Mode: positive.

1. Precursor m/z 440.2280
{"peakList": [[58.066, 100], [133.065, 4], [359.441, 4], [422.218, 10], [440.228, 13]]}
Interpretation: Tentatively CN(C)CC(c1ccc(OC2OC(C(=O)O)C(O)C(O)C2O)cc1)C1(O)CCCCC1 or a related isomer (C22H33NO8, [M+H]+). Class: Organooxygen compounds. tR 111 s.
Peak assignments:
  m/z 58.066 C3H8N+
  m/z 133.065 C9H9O+
  m/z 422.218 C22H32NO7+ (loss of H2O)
  m/z 440.228 C22H34NO8+ precursor
Candidates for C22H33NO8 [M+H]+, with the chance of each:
  CN(C)CC(c1ccc(OC2OC(C(=O)O)C(O)C(O)C2O)cc1)C1(O)CCCCC1 0.65
  something else 0.35

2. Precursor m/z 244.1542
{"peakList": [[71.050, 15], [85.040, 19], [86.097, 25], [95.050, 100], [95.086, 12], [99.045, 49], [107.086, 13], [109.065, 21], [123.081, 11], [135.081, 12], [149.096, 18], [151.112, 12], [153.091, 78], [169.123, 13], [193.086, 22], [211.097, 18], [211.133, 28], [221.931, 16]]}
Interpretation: Best ion formula, uncertain: C12H22NO4+. tR 125 s.
Peak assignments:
  m/z 71.050 C4H7O+
  m/z 95.050 C6H7O+
  m/z 95.086 C7H11+
  m/z 99.045 C5H7O2+
  m/z 107.086 C8H11+
  m/z 109.065 C7H9O+
  m/z 123.081 C8H11O+
  m/z 135.081 C9H11O+
  m/z 149.096 C10H13O+ (loss of C2H9NO3)
  m/z 151.112 C10H15O+ (loss of C2H7NO3)
  m/z 153.091 C9H13O2+ (loss of C3H9NO2)
  m/z 169.123 C10H17O2+ (loss of C2H5NO2)

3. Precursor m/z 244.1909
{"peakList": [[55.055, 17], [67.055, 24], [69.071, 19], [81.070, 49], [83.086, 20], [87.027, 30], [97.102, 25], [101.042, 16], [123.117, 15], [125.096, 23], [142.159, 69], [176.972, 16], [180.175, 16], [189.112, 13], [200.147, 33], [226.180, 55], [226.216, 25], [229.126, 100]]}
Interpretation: Ion C13H26NO3+, likely [M+H]+ of C13H25NO3; structure open. tR 230 s.
Peak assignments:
  m/z 55.055 C4H7+
  m/z 67.055 C5H7+
  m/z 69.071 C5H9+
  m/z 81.070 C6H9+
  m/z 83.086 C6H11+
  m/z 97.102 C7H13+
  m/z 123.117 C9H15+
  m/z 125.096 C8H13O+
  m/z 142.159 C9H20N+
  m/z 180.175 C12H22N+ (loss of CH2O2 + H2O)
  m/z 226.180 C13H24NO2+ (loss of H2O)

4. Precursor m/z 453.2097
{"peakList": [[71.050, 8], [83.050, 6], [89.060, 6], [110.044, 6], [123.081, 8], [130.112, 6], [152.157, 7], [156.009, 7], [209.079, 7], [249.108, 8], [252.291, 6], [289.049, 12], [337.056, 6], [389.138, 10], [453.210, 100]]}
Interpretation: Composition C21H34NaO9+; not identified further. Another ion of the same compound would help confirm this. tR 232 s.

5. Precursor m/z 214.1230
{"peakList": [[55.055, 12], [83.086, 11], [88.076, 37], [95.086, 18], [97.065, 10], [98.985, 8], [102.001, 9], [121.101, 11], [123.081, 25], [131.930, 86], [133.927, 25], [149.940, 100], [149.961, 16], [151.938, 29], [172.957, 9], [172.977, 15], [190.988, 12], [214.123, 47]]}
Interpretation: Fragments with one fitting formula: 121.101 C9H13+, 95.086 C7H11+. tR 278 s.

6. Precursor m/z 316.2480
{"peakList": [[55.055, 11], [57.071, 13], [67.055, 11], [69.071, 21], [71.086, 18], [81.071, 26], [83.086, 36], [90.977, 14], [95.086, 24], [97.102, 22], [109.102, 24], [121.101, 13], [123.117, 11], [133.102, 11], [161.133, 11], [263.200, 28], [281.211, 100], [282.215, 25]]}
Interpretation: Ion C17H34NO4+, likely [M+NH4]+ of C17H30O4; structure open. tR 294 s.
Peak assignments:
  m/z 55.055 C4H7+
  m/z 57.071 C4H9+
  m/z 67.055 C5H7+
  m/z 69.071 C5H9+
  m/z 71.086 C5H11+
  m/z 81.071 C6H9+
  m/z 83.086 C6H11+
  m/z 95.086 C7H11+
  m/z 97.102 C7H13+
  m/z 109.102 C8H13+
  m/z 121.101 C9H13+
  m/z 123.117 C9H15+
  m/z 133.102 C10H13+
  m/z 161.133 C12H17+
  m/z 263.200 C17H27O2+ (loss of 2 H2O + NH3)

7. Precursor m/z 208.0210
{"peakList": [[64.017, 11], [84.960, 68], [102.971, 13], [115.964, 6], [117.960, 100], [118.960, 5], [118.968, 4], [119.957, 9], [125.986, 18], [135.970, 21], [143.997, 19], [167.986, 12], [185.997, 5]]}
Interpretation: Likely inorganic or metal-containing ion. tR 499 s.

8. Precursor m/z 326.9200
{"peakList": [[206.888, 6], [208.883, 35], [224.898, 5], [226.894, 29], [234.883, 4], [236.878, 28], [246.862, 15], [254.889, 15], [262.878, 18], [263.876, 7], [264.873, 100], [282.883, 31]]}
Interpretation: Likely inorganic or metal-containing ion. tR 515 s.

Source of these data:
Species: Homo sapiens
Acquired on: Q Exactive
Study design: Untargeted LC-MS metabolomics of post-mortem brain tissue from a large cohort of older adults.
Material: brain tissue
Dataset: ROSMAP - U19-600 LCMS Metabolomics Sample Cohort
